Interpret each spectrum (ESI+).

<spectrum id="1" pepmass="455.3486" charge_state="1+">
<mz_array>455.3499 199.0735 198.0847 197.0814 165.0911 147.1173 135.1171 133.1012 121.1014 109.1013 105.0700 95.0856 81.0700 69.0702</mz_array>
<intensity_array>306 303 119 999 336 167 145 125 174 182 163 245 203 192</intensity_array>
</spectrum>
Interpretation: Ion formula probably C25H47N2O5+. Another ion of the same compound would help confirm this. (p = 0.73). tR 392 s.
Fragment ions: 69.0702 = C5H9+; 81.0700 = C6H9+; 95.0856 = C7H11+; 105.0700 = C8H9+; 109.1013 = C8H13+; 121.1014 = C9H13+; 133.1012 = C10H13+; 135.1171 = C10H15+; 147.1173 = C11H15+; 165.0911 = C10H13O2+; 197.0814 = C10H13O4+; 455.3499 = C25H47N2O5+ precursor

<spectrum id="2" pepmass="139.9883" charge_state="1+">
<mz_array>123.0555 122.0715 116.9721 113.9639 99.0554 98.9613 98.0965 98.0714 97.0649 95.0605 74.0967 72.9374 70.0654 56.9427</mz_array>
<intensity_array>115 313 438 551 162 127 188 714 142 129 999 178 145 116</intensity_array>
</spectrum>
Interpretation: Reads as inorganic or metal-containing ion. A better scan would help confirm this. (p = 0.78). tR 388 s.

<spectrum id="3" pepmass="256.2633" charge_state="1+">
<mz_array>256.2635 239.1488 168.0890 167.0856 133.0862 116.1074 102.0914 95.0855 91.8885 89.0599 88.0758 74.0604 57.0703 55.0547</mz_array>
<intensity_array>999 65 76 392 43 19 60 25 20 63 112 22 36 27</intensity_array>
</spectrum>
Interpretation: Ion formula C16H34NO+; adduct and structure open. tR 391 s.

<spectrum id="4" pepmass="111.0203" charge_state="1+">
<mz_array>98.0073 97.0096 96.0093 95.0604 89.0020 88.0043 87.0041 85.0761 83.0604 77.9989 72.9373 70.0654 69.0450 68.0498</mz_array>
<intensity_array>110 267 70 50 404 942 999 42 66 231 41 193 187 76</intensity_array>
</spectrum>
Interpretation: Not annotated. tR 391 s.

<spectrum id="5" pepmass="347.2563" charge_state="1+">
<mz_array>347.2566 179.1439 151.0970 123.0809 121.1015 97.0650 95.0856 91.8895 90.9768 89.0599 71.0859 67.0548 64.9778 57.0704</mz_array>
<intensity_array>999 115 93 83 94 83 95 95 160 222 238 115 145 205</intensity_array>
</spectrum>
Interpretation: Ion C20H36NaO3+, likely [M+Na]+ of C20H36O3; structure open. Another ion of the same compound would help confirm this. (p = 0.89). tR 389 s.
Fragment ions: 57.0704 = C4H9+; 67.0548 = C5H7+; 71.0859 = C5H11+; 95.0856 = C7H11+; 97.0650 = C6H9O+; 121.1015 = C9H13+; 123.0809 = C8H11O+; 179.1439 = C12H19O+; 347.2566 = C20H36NaO3+ precursor

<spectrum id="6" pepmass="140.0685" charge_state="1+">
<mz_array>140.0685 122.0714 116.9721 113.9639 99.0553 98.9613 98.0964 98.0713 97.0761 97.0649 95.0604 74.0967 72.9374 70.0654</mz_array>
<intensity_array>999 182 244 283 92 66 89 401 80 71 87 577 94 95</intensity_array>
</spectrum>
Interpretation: By mass alone: 99.0553 C4H7N2O+, 98.0713 C4H8N3+, 95.0604 C5H7N2+, 70.0654 C4H8N+. tR 389 s.

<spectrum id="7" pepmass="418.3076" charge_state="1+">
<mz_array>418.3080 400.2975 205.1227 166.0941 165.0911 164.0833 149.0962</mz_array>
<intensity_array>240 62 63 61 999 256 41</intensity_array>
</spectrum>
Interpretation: Ranked ion formulas (unconfirmed): C24H40N3O3+ 0.70. The first would be C24H39N3O3 as [M+H]+. If C24H40N3O3+: fragments: 400.2975 C24H38N3O2+, 205.1227 C13H17O2+, 165.0911 C10H13O2+, 149.0962 C10H13O+. tR 391 s.

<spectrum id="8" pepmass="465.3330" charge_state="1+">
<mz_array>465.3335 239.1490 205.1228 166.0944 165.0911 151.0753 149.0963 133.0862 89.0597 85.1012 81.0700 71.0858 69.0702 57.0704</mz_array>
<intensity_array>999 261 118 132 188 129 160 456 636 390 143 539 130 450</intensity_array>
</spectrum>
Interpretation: Ion formula probably C29H46NaO3+. Another ion of the same compound would help confirm this. (p = 0.84). tR 390 s.
Fragment ions: 57.0704 = C4H9+; 69.0702 = C5H9+; 71.0858 = C5H11+; 81.0700 = C6H9+; 85.1012 = C6H13+; 149.0963 = C10H13O+; 151.0753 = C9H11O2+; 165.0911 = C10H13O2+; 205.1228 = C13H17O2+; 465.3335 = C29H46NaO3+ precursor

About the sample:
Source: Homo sapiens
Mass spectrometer: Q Exactive
Study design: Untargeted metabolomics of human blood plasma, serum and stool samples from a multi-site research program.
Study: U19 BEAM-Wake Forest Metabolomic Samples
